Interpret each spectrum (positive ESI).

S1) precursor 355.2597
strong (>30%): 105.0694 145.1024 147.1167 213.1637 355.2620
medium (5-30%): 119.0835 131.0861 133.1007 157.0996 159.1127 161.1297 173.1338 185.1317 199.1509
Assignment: Tentative composition C24H35O2+. Elutes at 4.4 min.

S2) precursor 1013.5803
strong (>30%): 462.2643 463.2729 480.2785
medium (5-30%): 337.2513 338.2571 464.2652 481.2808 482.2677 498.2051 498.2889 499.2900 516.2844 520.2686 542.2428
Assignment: Tentative composition C52H89N2O13S2+. This ion alone may not settle the call. Elutes at 4.4 min.

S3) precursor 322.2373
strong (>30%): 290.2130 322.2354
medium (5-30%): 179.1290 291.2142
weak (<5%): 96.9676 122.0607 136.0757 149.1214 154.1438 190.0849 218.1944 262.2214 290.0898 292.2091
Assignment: Tentative composition C19H32NO3+. This scan alone may not settle the call. Elutes at 4.5 min.
Peak assignments: m/z 122.0607 C7H8NO+; m/z 136.0757 C8H10NO+; m/z 290.2130 C18H28NO2+ loss of CH4O; m/z 322.2354 C19H32NO3+ (precursor)

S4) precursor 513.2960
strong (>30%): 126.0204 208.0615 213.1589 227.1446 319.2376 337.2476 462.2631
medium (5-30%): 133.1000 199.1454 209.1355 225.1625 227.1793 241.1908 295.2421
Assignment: Tentative composition C26H45N2O6S+. This ion alone may not settle the call. Elutes at 4.5 min.
Peak assignments: m/z 126.0204 C2H8NO3S+; m/z 133.1000 C10H13+; m/z 199.1454 C15H19+; m/z 213.1589 C11H21N2O2+; m/z 225.1625 C17H21+; m/z 227.1446 C13H23OS+; m/z 241.1908 C13H25N2O2+

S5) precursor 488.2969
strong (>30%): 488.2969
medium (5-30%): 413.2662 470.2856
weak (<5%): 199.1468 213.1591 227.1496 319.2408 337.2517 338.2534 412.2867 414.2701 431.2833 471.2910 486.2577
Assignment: Tentatively glycocholic acid, CC(CCC(=O)NCC(=O)O)C1CCC2C3C(O)CC4CC(O)CCC4(C)C3CC(O)C12C (C26H43NO6, [M+Na]+). Class: Steroids and steroid derivatives. Elutes at 4.5 min.
Peak assignments: m/z 338.2534 C16H36NO6+; m/z 412.2867 C26H38NO3+ loss of H5NaO3; m/z 470.2856 C26H41NNaO5+ loss of H2O; m/z 488.2969 C26H43NNaO6+ (precursor)
Structure candidates for C26H43NO6 [M+Na]+, most likely first: 0.55 glycocholic acid, CC(CCC(=O)NCC(=O)O)C1CCC2C3C(O)CC4CC(O)CCC4(C)C3CC(O)C12C; 0.04 CC(CCC(=O)NCC(=O)O)C1CCC2C3CC(O)C4CC(O)CCC4(C)C3CC(O)C12C; 0.41 none of these

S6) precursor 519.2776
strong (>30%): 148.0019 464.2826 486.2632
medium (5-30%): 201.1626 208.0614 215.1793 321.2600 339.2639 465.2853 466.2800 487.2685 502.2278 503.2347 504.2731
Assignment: Tentative composition C27H44NaO6S+. This ion alone may not settle the call. Much of the strong signal is not assigned to this ion. Elutes at 4.7 min.

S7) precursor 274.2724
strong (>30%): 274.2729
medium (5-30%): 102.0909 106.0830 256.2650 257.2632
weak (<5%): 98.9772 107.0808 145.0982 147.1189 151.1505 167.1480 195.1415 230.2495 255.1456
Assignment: Tentative composition C16H36NO2+. Elutes at 4.8 min.

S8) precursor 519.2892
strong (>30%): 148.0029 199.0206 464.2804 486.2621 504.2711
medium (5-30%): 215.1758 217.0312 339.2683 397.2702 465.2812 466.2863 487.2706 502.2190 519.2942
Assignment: Composition C27H44NaO8+; not identified further. This scan alone may not settle the call. Elutes at 4.8 min.

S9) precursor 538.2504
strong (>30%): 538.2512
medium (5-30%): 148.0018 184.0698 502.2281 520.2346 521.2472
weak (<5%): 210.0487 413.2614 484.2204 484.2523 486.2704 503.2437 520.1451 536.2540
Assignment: Neutral losses: 2 H2O to 502.2281, 3 H2O to 484.2204. Elutes at 4.8 min.

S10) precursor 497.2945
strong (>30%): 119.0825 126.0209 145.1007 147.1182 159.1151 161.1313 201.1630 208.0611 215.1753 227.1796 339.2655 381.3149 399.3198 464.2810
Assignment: Ion C27H45O6S+, likely [M+H-2H2O]+ of C27H48O8S; structure open. Class: Steroids and steroid derivatives. This scan alone may not settle the call. Elutes at 4.9 min.
Peak assignments: m/z 145.1007 C11H13+; m/z 147.1182 C8H19S+; m/z 159.1151 C12H15+; m/z 161.1313 C12H17+; m/z 201.1630 C15H21+; m/z 339.2655 C24H35O+; m/z 381.3149 C24H45OS+; m/z 399.3198 C27H43O2+ loss of H2O4S
Structure candidates for C27H48O8S [M+H-2H2O]+, most likely first: 0.04 CC(COS(=O)(=O)O)C(O)CCC(C)C1CCC2C3C(O)CC4CC(O)CCC4(C)C3CC(O)C12C; 0.03 CC(CO)C(CCC(C)C1CCC2C3C(O)CC4CC(O)CCC4(C)C3CC(O)C12C)OS(=O)(=O)O (in silico); 0.03 5b-Cyprinol sulfate, CC(CCCC(CO)COS(=O)(=O)O)C1CCC2C3C(O)CC4CC(O)CCC4(C)C3CC(O)C12C; 0.90 none of these

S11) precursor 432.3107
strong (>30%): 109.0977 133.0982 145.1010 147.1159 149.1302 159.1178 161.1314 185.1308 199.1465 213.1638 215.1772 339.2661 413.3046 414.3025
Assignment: Composition C26H42NO4+; not identified further. This scan alone may not settle the call. Elutes at 5.0 min.
Peak assignments: m/z 145.1010 C11H13+; m/z 147.1159 C11H15+; m/z 149.1302 C11H17+; m/z 161.1314 C12H17+; m/z 185.1308 C14H17+; m/z 199.1465 C15H19+; m/z 213.1638 C16H21+; m/z 215.1772 C16H23+; m/z 339.2661 C24H35O+ loss of C2H7NO3; m/z 414.3025 C26H40NO3+ loss of H2O

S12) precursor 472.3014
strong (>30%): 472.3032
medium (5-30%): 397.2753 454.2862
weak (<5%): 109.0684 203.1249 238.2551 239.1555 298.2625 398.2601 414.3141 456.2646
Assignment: [M+Na]+ of C26H43NO5, probably glycodeoxycholic acid, CC(CCC(=O)NCC(=O)O)C1CCC2C3CCC4CC(O)CCC4(C)C3CC(O)C12C. This scan alone may not settle the call. Elutes at 5.1 min.
Peak assignments: m/z 203.1249 C10H19O4+; m/z 397.2753 C26H37O3+ loss of H6NNaO2; m/z 398.2601 C23H37NNaO3+ loss of C3H6O2; m/z 454.2862 C26H41NNaO4+ loss of H2O; m/z 472.3032 C26H43NNaO5+ (precursor)
Structure candidates for C26H43NO5 [M+Na]+, most likely first: 0.74 glycodeoxycholic acid, CC(CCC(=O)NCC(=O)O)C1CCC2C3CCC4CC(O)CCC4(C)C3CC(O)C12C; 0.26 none of these

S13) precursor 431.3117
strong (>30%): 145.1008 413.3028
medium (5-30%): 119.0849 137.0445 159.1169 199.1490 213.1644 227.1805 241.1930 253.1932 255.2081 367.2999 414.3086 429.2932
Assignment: Composition C27H43O4+; not identified further. This scan alone may not settle the call. Elutes at 5.2 min.
Peak assignments: m/z 119.0849 C9H11+; m/z 145.1008 C11H13+; m/z 159.1169 C12H15+; m/z 199.1490 C15H19+; m/z 213.1644 C16H21+; m/z 227.1805 C17H23+; m/z 241.1930 C18H25+; m/z 253.1932 C19H25+; m/z 255.2081 C19H27+; m/z 367.2999 C26H39O+ loss of CH2O2 + H2O; m/z 413.3028 C27H41O3+ loss of H2O

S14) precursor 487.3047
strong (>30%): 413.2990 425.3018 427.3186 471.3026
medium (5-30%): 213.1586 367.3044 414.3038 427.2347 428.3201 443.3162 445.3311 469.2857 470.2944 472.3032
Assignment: Composition C29H43O6+; not identified further. This scan alone may not settle the call. Much of the strong signal is not assigned to this ion. Elutes at 5.2 min.

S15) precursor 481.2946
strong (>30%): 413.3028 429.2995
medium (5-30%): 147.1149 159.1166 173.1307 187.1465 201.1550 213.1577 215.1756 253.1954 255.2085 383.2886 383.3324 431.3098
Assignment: Ion C27H45O5S+, likely [M+H-2H2O]+ of C27H48O7S; structure open. Class: Steroids and steroid derivatives. This scan alone may not settle the call. Elutes at 5.2 min.
Peak assignments: m/z 147.1149 C11H15+; m/z 159.1166 C12H15+; m/z 173.1307 C13H17+; m/z 187.1465 C14H19+; m/z 255.2085 C19H27+; m/z 383.2886 C26H39O2+ loss of CH6O3S; m/z 383.3324 C27H43O+ loss of H2O4S; m/z 431.3098 C27H43O4+ loss of H2OS

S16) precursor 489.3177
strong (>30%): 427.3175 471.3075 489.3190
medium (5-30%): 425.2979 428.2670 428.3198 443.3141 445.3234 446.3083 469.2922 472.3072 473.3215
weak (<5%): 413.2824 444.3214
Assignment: Ion C27H46NaO6+, likely [M+Na]+ of C27H46O6; structure open. Class: Steroids and steroid derivatives. Elutes at 5.2 min.
Peak assignments: m/z 413.2824 C21H42NaO6+ loss of C6H4; m/z 425.2979 C26H42NaO3+ loss of CH2O2 + H2O; m/z 427.3175 C26H44NaO3+ loss of CH2O3; m/z 443.3141 C26H44NaO4+ loss of CH2O2; m/z 445.3234 C26H46NaO4+ loss of CO2; m/z 471.3075 C27H44NaO5+ loss of H2O; m/z 489.3190 C27H46NaO6+ (precursor)
Structure candidates for C27H46O6 [M+Na]+, most likely first: 0.07 CC(CCC(O)C(C)C(=O)O)C1CCC2C3C(O)CC4CC(O)CCC4(C)C3CC(O)C12C; 0.05 CC(CCCC(C)(O)C(=O)O)C1CCC2C3C(O)CC4CC(O)CCC4(C)C3CC(O)C12C; 0.88 none of these

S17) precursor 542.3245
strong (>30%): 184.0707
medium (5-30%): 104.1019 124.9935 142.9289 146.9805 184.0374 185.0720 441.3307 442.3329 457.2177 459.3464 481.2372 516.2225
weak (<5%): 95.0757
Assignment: Tentatively the lipid LPC 20:5 (C28H48NO7P, [M+H]+). This scan alone may not settle the call. Elutes at 5.6 min.
Peak assignments: m/z 184.0707 C5H15NO4P+; m/z 442.3329 C28H44NO3+ loss of H5O4P

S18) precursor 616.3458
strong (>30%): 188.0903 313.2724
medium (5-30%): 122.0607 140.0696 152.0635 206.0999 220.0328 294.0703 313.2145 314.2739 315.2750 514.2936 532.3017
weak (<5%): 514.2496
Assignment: Ion C27H55NO12P+, likely [M+H]+ of C27H54NO12P; structure open. Class: Glycerophospholipids. Elutes at 5.7 min.
Peak assignments: m/z 122.0607 C7H8NO+; m/z 140.0696 C7H10NO2+; m/z 188.0903 C8H14NO4+; m/z 206.0999 C8H16NO5+; m/z 294.0703 C10H17NO7P+; m/z 313.2724 C19H37O3+; m/z 514.2496 C25H41NO8P+; m/z 532.3017 C26H47NO8P+ loss of CH8O4
Structure candidates for C27H54NO12P [M+H]+, most likely first: 0.41 CCCCCCCCCCCCCCCC(=O)OCC(O)COP(=O)(O)OCCNCC1(O)OCC(O)C(O)C1O; 0.13 CCCCCCCCCCCCCCCC(=O)OC(CO)COP(=O)(O)OCCNCC1(O)OCC(O)C(O)C1O; 0.46 none of these

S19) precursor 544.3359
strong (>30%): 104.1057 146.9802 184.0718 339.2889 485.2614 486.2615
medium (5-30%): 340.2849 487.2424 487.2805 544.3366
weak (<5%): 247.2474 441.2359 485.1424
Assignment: Ion C26H52NNaO7P+, likely [M+Na]+ of C26H52NO7P; structure open. Class: Glycerophospholipids. Elutes at 6.0 min.
Peak assignments: m/z 104.1057 C5H14NO+; m/z 146.9802 C2H5NaO4P+; m/z 441.2359 C21H39NaO6P+; m/z 485.2614 C23H43NaO7P+ loss of C3H9N; m/z 486.2615 C22H42NNaO7P+ loss of C4H10; m/z 487.2805 C23H45NaO7P+ loss of C3H7N; m/z 544.3366 C26H52NNaO7P+ (precursor)

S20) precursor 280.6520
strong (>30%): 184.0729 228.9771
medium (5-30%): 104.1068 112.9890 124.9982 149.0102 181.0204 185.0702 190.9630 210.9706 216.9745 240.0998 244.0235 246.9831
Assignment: Unassigned. Elutes at 6.1 min.

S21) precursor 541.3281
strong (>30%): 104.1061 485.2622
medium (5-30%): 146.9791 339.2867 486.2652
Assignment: Tentative composition C27H51NaO7P+. This ion alone may not settle the call. Elutes at 6.1 min.
Peak assignments: m/z 485.2622 C23H43NaO7P+ loss of C4H8

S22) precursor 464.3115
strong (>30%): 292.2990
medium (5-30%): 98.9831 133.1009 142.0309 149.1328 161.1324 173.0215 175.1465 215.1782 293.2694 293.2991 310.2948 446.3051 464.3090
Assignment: Tentative composition C23H47NO6P+. Elutes at 6.2 min.
Peak assignments: m/z 98.9831 H4O4P+; m/z 133.1009 C10H13+; m/z 149.1328 C11H17+; m/z 161.1324 C12H17+; m/z 175.1465 C13H19+; m/z 215.1782 C16H23+; m/z 292.2990 C20H38N+; m/z 446.3051 C23H45NO5P+ loss of H2O; m/z 464.3090 C23H47NO6P+ (precursor)

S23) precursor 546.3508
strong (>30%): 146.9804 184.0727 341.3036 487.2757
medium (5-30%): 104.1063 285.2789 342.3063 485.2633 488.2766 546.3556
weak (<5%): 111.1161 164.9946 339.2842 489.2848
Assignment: Likely the lipid LPC 18:0 (C26H54NO7P, [M+Na]+). Elutes at 6.3 min.
Peak assignments: m/z 104.1063 C5H14NO+; m/z 146.9804 C2H5NaO4P+; m/z 285.2789 C18H37O2+; m/z 341.3036 C21H41O3+; m/z 487.2757 C23H45NaO7P+ loss of C3H9N; m/z 546.3556 C26H54NNaO7P+ (precursor)

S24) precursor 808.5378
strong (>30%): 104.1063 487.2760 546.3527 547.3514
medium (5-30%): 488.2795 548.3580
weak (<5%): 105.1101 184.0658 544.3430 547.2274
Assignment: Tentative composition C45H79NO9P+. This scan alone may not settle the call. Elutes at 6.4 min.
Peak assignments: m/z 104.1063 C5H14NO+; m/z 487.2760 C25H44O7P+; m/z 546.3527 C28H53NO7P+; m/z 547.3514 C32H52O5P+

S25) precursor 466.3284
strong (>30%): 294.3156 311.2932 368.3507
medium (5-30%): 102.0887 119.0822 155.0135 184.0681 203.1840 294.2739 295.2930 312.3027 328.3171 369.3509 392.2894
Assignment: Tentative composition C23H49NO6P+. Elutes at 6.6 min.
Peak assignments: m/z 294.3156 C20H40N+; m/z 311.2932 C20H39O2+; m/z 328.3171 C20H42NO2+; m/z 368.3507 C23H46NO2+ loss of H3PO4; m/z 392.2894 C20H43NO4P+ loss of C3H6O2
Structure candidates for C23H48NO6P [M+H]+, most likely first: 0.16 [2-ethoxy-3-(octadecanoylamino)propyl] dihydrogen phosphate, CCCCCCCCCCCCCCCCCC(=O)NCC(COP(=O)(O)O)OCC; 0.09 CC(C)CCCCCCCCCCCCCCCCC(=O)NCC(O)COP(=O)(O)O; 0.08 [2-hydroxy-3-(icosanoylamino)propyl] dihydrogen phosphate, CCCCCCCCCCCCCCCCCCCC(=O)NCC(O)COP(=O)(O)O; 0.67 none of these

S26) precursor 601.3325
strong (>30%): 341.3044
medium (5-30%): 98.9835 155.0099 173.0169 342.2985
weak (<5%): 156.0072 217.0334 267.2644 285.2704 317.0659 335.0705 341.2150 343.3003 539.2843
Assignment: Likely the lipid LPI 18:0 (C27H53O12P, [M+H]+). Elutes at 6.7 min.
Peak assignments: m/z 98.9835 H4O4P+; m/z 155.0099 C3H8O5P+; m/z 267.2644 C18H35O+; m/z 341.2150 C15H33O8+; m/z 341.3044 C21H41O3+

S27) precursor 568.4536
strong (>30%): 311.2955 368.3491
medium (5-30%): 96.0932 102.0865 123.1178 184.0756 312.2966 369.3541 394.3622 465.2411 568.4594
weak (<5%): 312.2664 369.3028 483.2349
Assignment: Ion C33H62NO6+, likely [M+H]+ of C33H61NO6; structure open. Elutes at 6.8 min.
Peak assignments: m/z 123.1178 C9H15+; m/z 184.0756 C12H10NO+; m/z 311.2955 C20H39O2+; m/z 312.2664 C22H34N+; m/z 368.3491 C23H46NO2+; m/z 394.3622 C25H48NO2+; m/z 568.4594 C33H62NO6+ (precursor)
Structure candidates for C33H61NO6 [M+H]+, most likely first: 0.21 CCCCCCCCCCCCCCCCCC(=O)OCCN1C(C)(C)CC(OC(=O)CCC(=O)O)CC1(C)C (in silico); 0.79 none of these

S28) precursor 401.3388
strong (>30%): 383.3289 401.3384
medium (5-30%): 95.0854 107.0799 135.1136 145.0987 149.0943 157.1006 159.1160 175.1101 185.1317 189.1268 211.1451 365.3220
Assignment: Likely 7-Oxocholesterol, CC(C)CCCC(C)C1CCC2C3C(=O)C=C4CC(O)CCC4(C)C3CCC12C or a close isomer (C27H44O2, [M+H]+). Class: Steroids and steroid derivatives. Elutes at 8.0 min.
Peak assignments: m/z 95.0854 C7H11+; m/z 145.0987 C11H13+; m/z 149.0943 C10H13O+; m/z 157.1006 C12H13+; m/z 159.1160 C12H15+; m/z 175.1101 C12H15O+; m/z 185.1317 C14H17+; m/z 189.1268 C13H17O+; m/z 211.1451 C16H19+; m/z 365.3220 C27H41+ loss of 2 H2O; m/z 383.3289 C27H43O+ loss of H2O; m/z 401.3384 C27H45O2+ (precursor)
Structure candidates for C27H44O2 [M+H]+, most likely first: 0.41 7-Oxocholesterol, CC(C)CCCC(C)C1CCC2C3C(=O)C=C4CC(O)CCC4(C)C3CCC12C; 0.10 Cholesta-5,7-diene-1,3-diol, CC(C)CCCC(C)C1CCC2C3=CC=C4CC(O)CC(O)C4(C)C3CCC21C; 0.07 CC1=C(C=CC2=CCCC3(C)C2CCC3C(C)CCCC(C)C)CC(O)CC1O; 0.05 CC(C)CCCC(C)C1CCC2C3C(=O)C=C4CCCC(O)C4(C)C3CCC12C; 0.04 CC(C)CCCC(C)C1CCC2C3C(C=O)=C4CC(O)CCC4(C)C3CCC12C; 0.33 none of these

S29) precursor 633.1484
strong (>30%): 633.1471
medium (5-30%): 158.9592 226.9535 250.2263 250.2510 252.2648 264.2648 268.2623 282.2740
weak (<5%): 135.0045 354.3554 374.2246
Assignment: Likely siloxane background ion. This scan alone may not settle the call. Elutes at 8.2 min.

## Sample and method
Source given for the study: animalia
Acquired on: maXis
Preparation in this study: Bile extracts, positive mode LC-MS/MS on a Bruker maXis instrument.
Method: positive mode LC-MS/MS, maXis
Material: bile
Study: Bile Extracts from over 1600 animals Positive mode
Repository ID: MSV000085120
